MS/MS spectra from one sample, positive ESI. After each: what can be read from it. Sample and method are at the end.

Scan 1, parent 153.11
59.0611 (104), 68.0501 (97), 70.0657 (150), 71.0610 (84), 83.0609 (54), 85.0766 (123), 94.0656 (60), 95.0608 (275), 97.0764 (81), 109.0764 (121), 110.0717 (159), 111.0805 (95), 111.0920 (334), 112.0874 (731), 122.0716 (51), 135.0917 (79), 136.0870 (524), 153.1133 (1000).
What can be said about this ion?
Fragments with one fitting formula: 85.0766 C4H9N2+, 71.0610 C3H7N2+, 70.0657 C4H8N+. Elutes at 9.2 min.

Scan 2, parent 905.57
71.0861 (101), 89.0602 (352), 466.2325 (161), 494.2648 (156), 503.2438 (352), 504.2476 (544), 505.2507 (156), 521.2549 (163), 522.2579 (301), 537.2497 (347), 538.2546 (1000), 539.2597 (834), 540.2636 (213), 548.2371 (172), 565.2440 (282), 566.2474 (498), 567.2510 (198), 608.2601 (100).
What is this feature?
[M+H]+ of C55H74N4O7; a weak lead is C=Cc1c(C)c2cc3nc(c4c5nc(cc6[nH]c(cc1[nH]2)c(C)c6CC)C(C)=C5C(=O)OC4(O)C(=O)OC)C(CCC(=O)OCC=C(C)CCCC(C)CCCC(C)CCCC(C)C)C3C or something close to it. The selected precursor is its M+2 isotope peak. Estimated probability 0.52. Elutes at 9.3 min.

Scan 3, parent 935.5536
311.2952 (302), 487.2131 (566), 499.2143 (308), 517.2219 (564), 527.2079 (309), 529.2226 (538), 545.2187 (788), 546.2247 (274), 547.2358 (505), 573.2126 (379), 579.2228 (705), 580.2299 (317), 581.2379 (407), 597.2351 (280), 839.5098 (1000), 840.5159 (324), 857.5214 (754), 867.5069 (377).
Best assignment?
Not annotated. Elutes at 9.2 min.

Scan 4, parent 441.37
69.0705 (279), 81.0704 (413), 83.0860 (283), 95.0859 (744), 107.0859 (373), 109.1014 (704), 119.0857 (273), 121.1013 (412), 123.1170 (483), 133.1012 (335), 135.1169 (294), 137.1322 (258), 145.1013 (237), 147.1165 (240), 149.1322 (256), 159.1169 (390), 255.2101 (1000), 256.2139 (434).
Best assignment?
Fragments with one fitting formula: 159.1169 C12H15+, 149.1322 C11H17+, 147.1165 C11H15+, 145.1013 C11H13+, 137.1322 C10H17+, 135.1169 C10H15+, 123.1170 C9H15+, 119.0857 C9H11+, 109.1014 C8H13+, 107.0859 C8H11+, 95.0859 C7H11+, 83.0860 C6H11+, 81.0704 C6H9+, 69.0705 C5H9+. Elutes at 9.2 min.

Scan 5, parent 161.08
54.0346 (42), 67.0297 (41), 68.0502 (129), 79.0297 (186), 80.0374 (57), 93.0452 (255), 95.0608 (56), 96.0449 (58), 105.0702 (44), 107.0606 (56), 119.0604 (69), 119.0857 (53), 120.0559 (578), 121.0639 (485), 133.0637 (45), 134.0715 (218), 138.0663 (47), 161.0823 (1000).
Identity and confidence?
Fragments with one fitting formula: 107.0606 C6H7N2+, 96.0449 C5H6NO+, 95.0608 C5H7N2+, 93.0452 C5H5N2+, 79.0297 C4H3N2+, 68.0502 C4H6N+, 67.0297 C3H3N2+. Elutes at 9.2 min.

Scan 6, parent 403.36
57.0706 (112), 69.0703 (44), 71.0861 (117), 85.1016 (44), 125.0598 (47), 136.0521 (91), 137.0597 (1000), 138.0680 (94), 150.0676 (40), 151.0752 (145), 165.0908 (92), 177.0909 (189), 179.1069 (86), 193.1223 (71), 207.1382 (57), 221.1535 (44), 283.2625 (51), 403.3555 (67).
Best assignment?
Fragments with one fitting formula: 71.0861 C5H11+, 57.0706 C4H9+. Elutes at 9.2 min.

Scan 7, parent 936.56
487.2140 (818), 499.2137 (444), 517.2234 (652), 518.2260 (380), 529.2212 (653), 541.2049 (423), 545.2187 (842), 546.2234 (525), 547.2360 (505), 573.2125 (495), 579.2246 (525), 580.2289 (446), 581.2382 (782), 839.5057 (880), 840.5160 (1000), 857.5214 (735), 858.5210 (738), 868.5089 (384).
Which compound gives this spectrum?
Unassigned. Elutes at 9.3 min.

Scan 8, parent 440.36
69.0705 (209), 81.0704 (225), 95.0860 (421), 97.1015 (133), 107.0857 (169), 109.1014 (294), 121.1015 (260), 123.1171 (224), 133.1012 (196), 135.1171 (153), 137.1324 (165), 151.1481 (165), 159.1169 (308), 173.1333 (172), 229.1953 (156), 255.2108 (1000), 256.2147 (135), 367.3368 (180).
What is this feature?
Fragments with one fitting formula: 173.1333 C13H17+, 159.1169 C12H15+, 151.1481 C11H19+, 137.1324 C10H17+, 135.1171 C10H15+, 123.1171 C9H15+, 109.1014 C8H13+, 107.0857 C8H11+, 97.1015 C7H13+, 95.0860 C7H11+, 81.0704 C6H9+, 69.0705 C5H9+. Elutes at 9.2 min.

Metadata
Organism or sample type: Euphorbiaceae
Instrument: Q-Exactive Plus
Preparation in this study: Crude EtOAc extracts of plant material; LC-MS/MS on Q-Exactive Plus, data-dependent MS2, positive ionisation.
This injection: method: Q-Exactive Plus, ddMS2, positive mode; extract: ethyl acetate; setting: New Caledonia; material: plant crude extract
Project: New Caledonian Euphorbiaceae part2
MassIVE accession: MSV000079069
